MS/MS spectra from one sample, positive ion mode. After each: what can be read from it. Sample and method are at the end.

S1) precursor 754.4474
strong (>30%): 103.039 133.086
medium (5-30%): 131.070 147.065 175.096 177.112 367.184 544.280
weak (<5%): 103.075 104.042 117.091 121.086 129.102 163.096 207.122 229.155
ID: Likely formula C32H64O18 ([M+NH4]+, ion C32H68NO18+). Observed at 3.3 min.
Peak formulas, by exact mass: 103.039: C4H7O3+ | 117.091: C6H13O2+ | 131.070: C6H11O3+ | 133.086: C6H13O3+ | 147.065: C6H11O4+ | 163.096: C7H15O4+ | 175.096: C8H15O4+ | 177.112: C8H17O4+

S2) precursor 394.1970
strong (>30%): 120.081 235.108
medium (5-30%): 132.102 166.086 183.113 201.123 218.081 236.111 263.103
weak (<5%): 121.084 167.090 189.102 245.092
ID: Likely formula C19H27N3O6 ([M+H]+, ion C19H28N3O6+). Observed at 3.1 min.
Ranked candidates for C19H27N3O6 [M+H]+: Asp-Phe-Leu, CC(C)CC(NC(=O)C(Cc1ccccc1)NC(=O)C(N)CC(=O)O)C(=O)O (0.11) | Asp-Phe-Ile, CCC(C)C(NC(=O)C(Cc1ccccc1)NC(=O)C(N)CC(=O)O)C(=O)O (0.08) | other (0.81)
Peak formulas, by exact mass: 132.102: C6H14NO2+ | 166.086: C9H12NO2+ | 183.113: C9H15N2O2+ | 201.123: C9H17N2O3+ | 218.081: C12H12NO3+ | 235.108: C12H15N2O3+ | 263.103: C13H15N2O4+

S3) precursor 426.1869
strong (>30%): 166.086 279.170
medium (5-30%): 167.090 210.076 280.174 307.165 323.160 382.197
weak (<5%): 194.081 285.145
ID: Best ion formula, uncertain: C19H28N3O8+. Observed at 3.1 min.
Peak formulas, by exact mass: 166.086: C9H12NO2+ | 194.081: C10H12NO3+ | 210.076: C10H12NO4+ | 279.170: C15H23N2O3+ | 285.145: C13H21N2O5+ | 307.165: C16H23N2O4+ | 323.160: C16H23N2O5+ | 382.197: C18H28N3O6+ loss of CO2

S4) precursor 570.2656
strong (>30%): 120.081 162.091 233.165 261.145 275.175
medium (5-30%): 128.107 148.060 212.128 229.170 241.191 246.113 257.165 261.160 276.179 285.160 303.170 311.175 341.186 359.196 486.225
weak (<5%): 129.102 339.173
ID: Best ion formula, uncertain: C26H40N3O11+. Observed at 3.3 min.
Peak formulas, by exact mass: 128.107: C7H14NO+ | 148.060: C5H10NO4+ | 162.091: C10H12NO+ | 212.128: C11H18NO3+ | 229.170: C15H21N2+ | 233.165: C14H21N2O+ | 241.191: C13H25N2O2+ | 246.113: C14H16NO3+ | 257.165: C16H21N2O+ | 261.145: C11H21N2O5+ | 261.160: C15H21N2O2+ | 275.175: C16H23N2O2+ | 285.160: C17H21N2O2+ | 303.170: C17H23N2O3+ | 311.175: C19H23N2O2+ | 341.186: C20H25N2O3+ | 359.196: C20H27N2O4+ | 486.225: C25H32N3O7+ loss of CH8O4

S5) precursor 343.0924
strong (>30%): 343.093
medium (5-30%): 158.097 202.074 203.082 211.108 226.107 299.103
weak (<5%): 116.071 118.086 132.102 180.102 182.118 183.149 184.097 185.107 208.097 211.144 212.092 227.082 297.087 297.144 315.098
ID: Reads as calcium adduct ion (CaC11H19N4O6+). Observed at 3.5 min.

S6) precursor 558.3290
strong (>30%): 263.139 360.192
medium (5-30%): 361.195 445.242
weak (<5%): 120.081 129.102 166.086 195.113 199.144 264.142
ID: Likely CC(C)C(N)C(=O)NC(C(=O)N1CCCC1C(=O)N1CCCC1C(=O)NC(Cc1ccccc1)C(=O)O)C(C)C or a close isomer (C29H43N5O6, [M+H]+). Likely class: Polypeptides. Observed at 3.2 min.
Ranked candidates for C29H43N5O6 [M+H]+: CC(C)C(N)C(=O)NC(C(=O)N1CCCC1C(=O)N1CCCC1C(=O)NC(Cc1ccccc1)C(=O)O)C(C)C (0.78) | other (0.22)
Peak formulas, by exact mass: 166.086: C9H12NO2+ | 195.113: C10H15N2O2+ | 263.139: C14H19N2O3+ | 360.192: C19H26N3O4+

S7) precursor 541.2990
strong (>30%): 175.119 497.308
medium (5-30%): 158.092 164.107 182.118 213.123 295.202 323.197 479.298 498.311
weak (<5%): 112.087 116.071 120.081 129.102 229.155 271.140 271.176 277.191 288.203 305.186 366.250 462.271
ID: Mass differences fit CO2 to 497.308. Small ions: 164.107 C10H14NO+, 158.092 C6H12N3O2+. Observed at 3.3 min.

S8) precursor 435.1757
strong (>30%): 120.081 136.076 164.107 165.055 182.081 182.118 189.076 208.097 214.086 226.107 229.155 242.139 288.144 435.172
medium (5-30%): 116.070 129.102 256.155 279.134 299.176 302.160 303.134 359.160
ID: Likely formula C21H26N2O8 ([M+H]+, ion C21H27N2O8+). This scan alone may not settle the call. Observed at 3.3 min.
Peak formulas, by exact mass: 116.070: C5H10NO2+ | 136.076: C8H10NO+ | 164.107: C10H14NO+ | 165.055: C9H9O3+ | 182.081: C9H12NO3+ | 182.118: C10H16NO2+ | 189.076: C8H13O5+ | 208.097: C11H14NO3+ | 214.086: C13H12NO2+ | 226.107: C11H16NO4+ | 229.155: C11H21N2O3+ | 242.139: C12H20NO4+ | 256.155: C13H22NO4+ | 279.134: C14H19N2O4+ | 288.144: C13H22NO6+ | 299.176: C18H23N2O2+ | 303.134: C16H19N2O4+ | 359.160: C19H23N2O5+ loss of C2H4O3 | 435.172: C21H27N2O8+ precursor

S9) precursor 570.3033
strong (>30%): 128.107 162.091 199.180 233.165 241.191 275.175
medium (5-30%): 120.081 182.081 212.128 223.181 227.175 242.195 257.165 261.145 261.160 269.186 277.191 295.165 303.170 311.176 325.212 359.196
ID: Small ions: 128.107 C7H14NO+. Observed at 3.4 min.

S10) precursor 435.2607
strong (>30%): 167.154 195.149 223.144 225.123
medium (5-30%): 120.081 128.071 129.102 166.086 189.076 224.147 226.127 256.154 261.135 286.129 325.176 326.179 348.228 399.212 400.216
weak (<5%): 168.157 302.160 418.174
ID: Likely formula C22H34N4O5 ([M+H]+, ion C22H35N4O5+). This scan alone may not settle the call. Observed at 3.0 min.
Peak formulas, by exact mass: 128.071: C6H10NO2+ | 166.086: C9H12NO2+ | 167.154: C10H19N2+ | 189.076: C8H13O5+ | 195.149: C11H19N2O+ | 223.144: C12H19N2O2+ | 225.123: C11H17N2O3+ | 256.154: C13H22NO4+ | 261.135: C13H17N4O2+ | 286.129: C11H18N4O5+• | 325.176: C16H25N2O5+ | 348.228: C19H30N3O3+ loss of C3H5NO2

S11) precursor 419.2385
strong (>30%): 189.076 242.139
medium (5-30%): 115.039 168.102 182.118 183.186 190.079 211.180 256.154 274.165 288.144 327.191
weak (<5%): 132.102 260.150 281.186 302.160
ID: Best ion formula, uncertain: C19H35N2O8+. Observed at 3.3 min.
Peak formulas, by exact mass: 115.039: C5H7O3+ | 168.102: C9H14NO2+ | 182.118: C10H16NO2+ | 183.186: C11H23N2+ | 189.076: C8H13O5+ | 211.180: C12H23N2O+ | 242.139: C12H20NO4+ | 256.154: C13H22NO4+ | 260.150: C12H22NO5+ | 274.165: C13H24NO5+ | 281.186: C15H25N2O3+ | 288.144: C13H22NO6+ | 302.160: C14H24NO6+ | 327.191: C16H27N2O5+ loss of C3H8O3

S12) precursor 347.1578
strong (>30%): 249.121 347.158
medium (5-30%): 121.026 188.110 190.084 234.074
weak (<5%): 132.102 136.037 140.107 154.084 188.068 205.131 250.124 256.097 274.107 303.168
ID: Likely formula C16H24N2O5 ([M+Na]+, ion C16H24N2NaO5+). Observed at 3.1 min.
Peak formulas, by exact mass: 121.026: C5H6NaO2+ | 136.037: C5H7NNaO2+ | 188.068: C9H11NNaO2+ | 190.084: C9H13NNaO2+ | 205.131: C10H18N2NaO+ | 234.074: C10H13NNaO4+ | 249.121: C11H18N2NaO3+ loss of C5H6O2 | 256.097: C15H14NO3+ loss of CH10NNaO2 | 274.107: C15H16NO4+ loss of CH8NNaO | 303.168: C15H24N2NaO3+ loss of CO2 | 347.158: C16H24N2NaO5+ precursor

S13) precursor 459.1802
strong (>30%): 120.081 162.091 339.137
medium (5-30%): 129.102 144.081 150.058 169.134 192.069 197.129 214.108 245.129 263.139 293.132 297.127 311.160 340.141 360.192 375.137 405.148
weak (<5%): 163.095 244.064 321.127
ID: Likely formula C20H30N2O8S ([M+H]+, ion C20H31N2O8S+). Observed at 3.1 min.
Peak formulas, by exact mass: 144.081: C10H10N+ | 150.058: C5H12NO2S+ | 162.091: C10H12NO+ | 169.134: C9H17N2O+ | 192.069: C7H14NO3S+ | 197.129: C10H17N2O2+ | 214.108: C10H16NO4+ | 244.064: C10H14NO4S+ | 245.129: C14H17N2O2+ | 263.139: C14H19N2O3+ | 293.132: C15H21N2O2S+ | 297.127: C14H21N2O3S+ | 311.160: C15H23N2O5+ | 321.127: C16H21N2O3S+ | 339.137: C16H23N2O4S+ | 375.137: C19H23N2O4S+ loss of CH8O4 | 405.148: C20H25N2O5S+ loss of 3 H2O

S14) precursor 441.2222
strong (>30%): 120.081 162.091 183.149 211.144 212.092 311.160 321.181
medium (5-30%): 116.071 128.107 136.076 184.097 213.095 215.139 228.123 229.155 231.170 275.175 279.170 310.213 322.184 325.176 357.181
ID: Likely formula C21H32N2O8 ([M+H]+, ion C21H33N2O8+). Observed at 3.4 min.
Peak formulas, by exact mass: 116.071: C5H10NO2+ | 128.107: C7H14NO+ | 136.076: C8H10NO+ | 162.091: C10H12NO+ | 183.149: C10H19N2O+ | 184.097: C9H14NO3+ | 211.144: C11H19N2O2+ | 212.092: C10H14NO4+ | 215.139: C10H19N2O3+ | 228.123: C11H18NO4+ | 229.155: C11H21N2O3+ | 231.170: C11H23N2O3+ | 275.175: C16H23N2O2+ | 279.170: C15H23N2O3+ | 311.160: C15H23N2O5+ | 321.181: C17H25N2O4+ | 325.176: C16H25N2O5+ | 357.181: C20H25N2O4+ loss of CH8O4

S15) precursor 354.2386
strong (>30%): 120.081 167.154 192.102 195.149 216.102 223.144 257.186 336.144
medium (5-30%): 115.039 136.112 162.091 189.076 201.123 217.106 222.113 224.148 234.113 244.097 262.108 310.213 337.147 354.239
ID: Likely formula C18H31N3O4 ([M+H]+, ion C18H32N3O4+). Observed at 3.1 min.
Peak formulas, by exact mass: 115.039: C5H7O3+ | 136.112: C9H14N+ | 162.091: C10H12NO+ | 167.154: C10H19N2+ | 192.102: C11H14NO2+ | 195.149: C11H19N2O+ | 201.123: C9H17N2O3+ | 222.113: C12H16NO3+ | 223.144: C12H19N2O2+ | 257.186: C13H25N2O3+ loss of C5H7NO | 310.213: C16H28N3O3+ loss of C2H4O | 354.239: C18H32N3O4+ precursor

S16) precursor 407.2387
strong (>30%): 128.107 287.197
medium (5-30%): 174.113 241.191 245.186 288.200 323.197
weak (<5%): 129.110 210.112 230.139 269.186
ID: Likely formula C18H34N2O8 ([M+H]+, ion C18H35N2O8+). This scan alone may not settle the call. Observed at 3.1 min.
Peak formulas, by exact mass: 128.107: C7H14NO+ | 174.113: C8H16NO3+ | 241.191: C13H25N2O2+ | 245.186: C12H25N2O3+ | 269.186: C14H25N2O3+ | 287.197: C14H27N2O4+ | 323.197: C17H27N2O4+ loss of CH8O4

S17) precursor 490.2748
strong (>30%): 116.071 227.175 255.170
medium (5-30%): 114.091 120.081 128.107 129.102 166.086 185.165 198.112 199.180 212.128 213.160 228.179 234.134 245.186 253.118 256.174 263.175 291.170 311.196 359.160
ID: Best ion formula, uncertain: C22H40N3O9+. The call may need more than this one scan. Observed at 3.0 min.
Peak formulas, by exact mass: 114.091: C6H12NO+ | 116.071: C5H10NO2+ | 128.107: C7H14NO+ | 166.086: C9H12NO2+ | 185.165: C10H21N2O+ | 198.112: C10H16NO3+ | 199.180: C11H23N2O+ | 212.128: C11H18NO3+ | 213.160: C11H21N2O2+ | 227.175: C12H23N2O2+ | 234.134: C10H20NO5+ | 245.186: C12H25N2O3+ | 253.118: C12H17N2O4+ | 255.170: C13H23N2O3+ | 263.175: C15H23N2O2+ | 311.196: C16H27N2O4+ | 359.160: C19H23N2O5+

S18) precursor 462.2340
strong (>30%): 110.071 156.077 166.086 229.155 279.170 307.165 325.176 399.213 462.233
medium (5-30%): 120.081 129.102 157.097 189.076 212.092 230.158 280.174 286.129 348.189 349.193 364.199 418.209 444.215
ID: Small ions: 157.097 C7H13N2O2+, 156.077 C6H10N3O2+, 110.071 C5H8N3+. Observed at 3.1 min.

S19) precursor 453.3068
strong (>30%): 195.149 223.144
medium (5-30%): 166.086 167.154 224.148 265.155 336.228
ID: Likely formula C23H40N4O5 ([M+H]+, ion C23H41N4O5+). Observed at 3.3 min.
Peak formulas, by exact mass: 166.086: C9H12NO2+ | 167.154: C10H19N2+ | 195.149: C11H19N2O+ | 223.144: C12H19N2O2+ | 265.155: C14H21N2O3+ | 336.228: C18H30N3O3+

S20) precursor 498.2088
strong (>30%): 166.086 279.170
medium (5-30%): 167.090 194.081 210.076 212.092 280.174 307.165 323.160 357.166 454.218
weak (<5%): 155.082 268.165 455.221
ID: Mass differences fit CO2 to 454.218. Formula candidates: C22H32N3O10+ (score 0.37, explains 87%). Observed at 3.1 min.

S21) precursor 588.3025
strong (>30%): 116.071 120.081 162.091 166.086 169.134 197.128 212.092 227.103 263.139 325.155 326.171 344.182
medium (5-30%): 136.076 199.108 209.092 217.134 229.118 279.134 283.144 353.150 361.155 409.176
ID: Tentatively CC(C)C(NC(=O)C1CCCN1)C(=O)NC(CCC(=O)O)C(=O)N1CCCC1C(=O)NC(Cc1ccccc1)C(=O)O or a related isomer (C29H41N5O8, [M+H]+). Observed at 3.1 min.
Peak formulas, by exact mass: 116.071: C5H10NO2+ | 136.076: C8H10NO+ | 162.091: C10H12NO+ | 166.086: C9H12NO2+ | 169.134: C9H17N2O+ | 197.128: C10H17N2O2+ | 199.108: C9H15N2O3+ | 209.092: C10H13N2O3+ | 212.092: C10H14NO4+ | 217.134: C13H17N2O+ | 227.103: C10H15N2O4+ | 229.118: C10H17N2O4+ | 263.139: C14H19N2O3+ | 279.134: C14H19N2O4+ | 283.144: C17H19N2O2+ | 325.155: C19H21N2O3+ | 326.171: C15H24N3O5+ | 344.182: C15H26N3O6+ | 353.150: C20H21N2O4+ | 409.176: C23H25N2O5+

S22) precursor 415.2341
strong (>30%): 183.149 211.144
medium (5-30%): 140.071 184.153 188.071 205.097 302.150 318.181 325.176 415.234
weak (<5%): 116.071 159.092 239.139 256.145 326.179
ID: Tentatively CC(C)CC(NC(=O)C1CCCN1)C(=O)NC(Cc1c[nH]c2ccccc12)C(=O)O or a related isomer (C22H30N4O4, [M+H]+). Observed at 3.2 min.
Peak formulas, by exact mass: 116.071: C5H10NO2+ | 140.071: C7H10NO2+ | 159.092: C10H11N2+ | 183.149: C10H19N2O+ | 188.071: C11H10NO2+ | 205.097: C11H13N2O2+ | 211.144: C11H19N2O2+ | 302.150: C16H20N3O3+ | 318.181: C17H24N3O3+ loss of C5H7NO | 415.234: C22H31N4O4+ precursor

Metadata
Organism: Paenibacillus sp. OV031
MS platform: Q Exactive
Study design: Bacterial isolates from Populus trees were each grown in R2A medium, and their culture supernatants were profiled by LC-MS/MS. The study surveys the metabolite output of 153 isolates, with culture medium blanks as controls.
Material: culture supernatant
Medium: R2A
Strain: Paenibacillus sp. OV031
Extract: methanol-water (1:1)
Method: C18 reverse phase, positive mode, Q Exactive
Data set: Populus trees 153 microbial isolates
Repository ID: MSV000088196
